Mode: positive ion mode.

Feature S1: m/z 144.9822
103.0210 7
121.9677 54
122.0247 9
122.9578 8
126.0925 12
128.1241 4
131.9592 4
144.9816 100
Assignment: Ion formula probably C5H2N2NaS+. A better scan would help confirm this. Retention time: 0.9 min.

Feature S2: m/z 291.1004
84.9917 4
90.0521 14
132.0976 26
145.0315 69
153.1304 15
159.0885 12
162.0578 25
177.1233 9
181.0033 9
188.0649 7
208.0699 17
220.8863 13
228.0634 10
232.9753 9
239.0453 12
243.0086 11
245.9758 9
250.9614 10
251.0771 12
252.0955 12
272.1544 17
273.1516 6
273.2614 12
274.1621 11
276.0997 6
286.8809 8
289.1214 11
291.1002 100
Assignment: Tentatively Glutamyl-S-allylcysteine, C=CCSCC(NC(=O)CCC(N)C(=O)O)C(=O)O or a related isomer (C11H18N2O5S, [M+H]+). Retention time: 0.9 min.

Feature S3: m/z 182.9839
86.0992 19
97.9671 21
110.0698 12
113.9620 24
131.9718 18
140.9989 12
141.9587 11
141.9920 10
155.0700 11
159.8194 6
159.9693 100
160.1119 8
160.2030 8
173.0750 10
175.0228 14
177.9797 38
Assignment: Reads as inorganic or metal-containing ion. Confidence 0.80. Retention time: 0.9 min.

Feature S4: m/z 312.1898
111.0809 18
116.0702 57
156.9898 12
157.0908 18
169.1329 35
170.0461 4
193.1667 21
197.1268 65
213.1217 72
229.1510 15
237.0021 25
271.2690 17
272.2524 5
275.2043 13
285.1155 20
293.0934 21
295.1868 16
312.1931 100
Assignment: [M+H]+ of C15H25N3O4; probably Val-pro-pro, CC(C)C(N)C(=O)N1CCCC1C(=O)N1CCCC1C(=O)O or a near isomer. Confidence 0.81. Retention time: 0.9 min.
Ranked candidates for C15H25N3O4 [M+H]+: Val-pro-pro, CC(C)C(N)C(=O)N1CCCC1C(=O)N1CCCC1C(=O)O (81%); none of these (19%)
Annotated peaks: 111.0809 = C7H11O+; 116.0702 = C5H10NO2+; 169.1329 = C9H17N2O+; 197.1268 = C10H17N2O2+; 213.1217 = C10H17N2O3+ (C5H9NO lost); 312.1931 = precursor

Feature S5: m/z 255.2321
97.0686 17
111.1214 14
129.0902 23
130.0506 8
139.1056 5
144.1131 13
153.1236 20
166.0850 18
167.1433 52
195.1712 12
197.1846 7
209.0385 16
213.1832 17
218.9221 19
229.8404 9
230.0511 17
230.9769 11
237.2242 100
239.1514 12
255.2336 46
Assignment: Ion C16H31O2+, likely [M+H]+ of C16H30O2; structure open. Retention time: 0.9 min.

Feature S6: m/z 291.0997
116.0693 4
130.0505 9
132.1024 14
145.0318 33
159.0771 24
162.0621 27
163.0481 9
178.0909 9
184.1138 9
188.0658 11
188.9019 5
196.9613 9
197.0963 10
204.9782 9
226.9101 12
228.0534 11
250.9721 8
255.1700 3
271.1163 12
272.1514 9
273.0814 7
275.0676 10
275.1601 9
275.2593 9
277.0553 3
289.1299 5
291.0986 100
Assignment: Fragments with one fitting formula: 132.1024 C6H14NO2+, 116.0693 C5H10NO2+. Formula: undetermined. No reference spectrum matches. Retention time: 0.9 min.

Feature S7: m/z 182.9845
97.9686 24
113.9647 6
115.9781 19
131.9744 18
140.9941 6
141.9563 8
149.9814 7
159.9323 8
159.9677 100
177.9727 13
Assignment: Reads as inorganic or metal-containing ion. Confidence 0.80. Retention time: 1.0 min.

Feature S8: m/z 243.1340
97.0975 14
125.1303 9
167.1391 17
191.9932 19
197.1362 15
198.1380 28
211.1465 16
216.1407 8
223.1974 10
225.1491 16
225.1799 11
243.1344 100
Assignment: Ion formula probably C11H19N2O4+. Another ion of the same compound would help confirm this. Retention time: 1.0 min.

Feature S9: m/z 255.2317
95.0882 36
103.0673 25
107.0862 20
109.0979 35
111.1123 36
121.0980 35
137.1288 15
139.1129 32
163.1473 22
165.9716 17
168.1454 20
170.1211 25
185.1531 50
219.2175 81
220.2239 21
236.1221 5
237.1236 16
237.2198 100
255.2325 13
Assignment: Ion C16H31O2+, likely [M+H]+ of C16H30O2; structure open. Much of the strong signal is not assigned to this ion. Retention time: 1.0 min.

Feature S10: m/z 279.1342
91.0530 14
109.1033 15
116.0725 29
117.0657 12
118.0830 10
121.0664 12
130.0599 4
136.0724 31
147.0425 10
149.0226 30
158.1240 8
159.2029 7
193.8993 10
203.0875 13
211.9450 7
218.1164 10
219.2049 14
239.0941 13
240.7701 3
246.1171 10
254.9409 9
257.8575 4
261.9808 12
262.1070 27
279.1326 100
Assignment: Ion formula probably C14H19N2O4+. A better scan would help confirm this. Retention time: 1.0 min.

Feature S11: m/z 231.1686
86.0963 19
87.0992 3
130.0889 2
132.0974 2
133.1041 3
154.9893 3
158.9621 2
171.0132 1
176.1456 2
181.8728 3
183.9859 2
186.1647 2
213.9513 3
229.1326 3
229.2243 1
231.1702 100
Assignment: Ion formula probably C11H23N2O3+. Retention time: 1.1 min.

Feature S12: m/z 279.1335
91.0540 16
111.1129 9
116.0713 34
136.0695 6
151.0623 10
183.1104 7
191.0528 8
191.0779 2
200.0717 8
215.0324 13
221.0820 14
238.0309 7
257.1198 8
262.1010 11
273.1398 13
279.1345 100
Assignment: Tentatively tyrosyl-proline, NC(Cc1ccc(O)cc1)C(=O)N1CCCC1C(=O)O or a related isomer (C14H18N2O4, [M+H]+). A better scan would help confirm this. Confidence 0.65. Retention time: 1.1 min.
Ranked candidates for C14H18N2O4 [M+H]+: tyrosyl-proline, NC(Cc1ccc(O)cc1)C(=O)N1CCCC1C(=O)O (26%); none of these (74%)
Annotated peaks: 91.0540 = C7H7+; 116.0713 = C5H10NO2+; 200.0717 = C12H10NO2+ (C2H9NO2 lost); 221.0820 = C12H13O4+ (C2H6N2 lost); 279.1345 = precursor

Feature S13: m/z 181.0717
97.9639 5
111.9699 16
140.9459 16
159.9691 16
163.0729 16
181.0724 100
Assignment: Ion formula probably C7H9N4O2+. Retention time: 1.1 min.

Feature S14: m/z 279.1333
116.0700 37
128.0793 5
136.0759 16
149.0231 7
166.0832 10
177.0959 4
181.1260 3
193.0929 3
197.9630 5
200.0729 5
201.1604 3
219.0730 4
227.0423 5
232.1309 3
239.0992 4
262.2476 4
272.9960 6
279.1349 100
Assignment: Tentatively tyrosyl-proline, NC(Cc1ccc(O)cc1)C(=O)N1CCCC1C(=O)O or a related isomer (C14H18N2O4, [M+H]+). Confidence 0.56. Retention time: 1.1 min.
Ranked candidates for C14H18N2O4 [M+H]+: tyrosyl-proline, NC(Cc1ccc(O)cc1)C(=O)N1CCCC1C(=O)O (56%); none of these (44%)
Annotated peaks: 116.0700 = C5H10NO2+; 136.0759 = C8H10NO+; 149.0231 = C8H5O3+; 279.1349 = precursor

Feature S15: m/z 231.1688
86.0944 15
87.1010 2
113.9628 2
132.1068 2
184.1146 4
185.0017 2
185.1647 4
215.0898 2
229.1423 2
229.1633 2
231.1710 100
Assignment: Ion C11H23N2O3+, likely [M+H]+ of C11H22N2O3; structure open. Retention time: 1.2 min.

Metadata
Species: Homo sapiens
MS platform: maXis
Preparation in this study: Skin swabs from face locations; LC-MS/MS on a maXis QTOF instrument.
This injection: treatment: Colgate facial cleanser; time: day 14, 88 hours after use; material: facial skin swab
Title: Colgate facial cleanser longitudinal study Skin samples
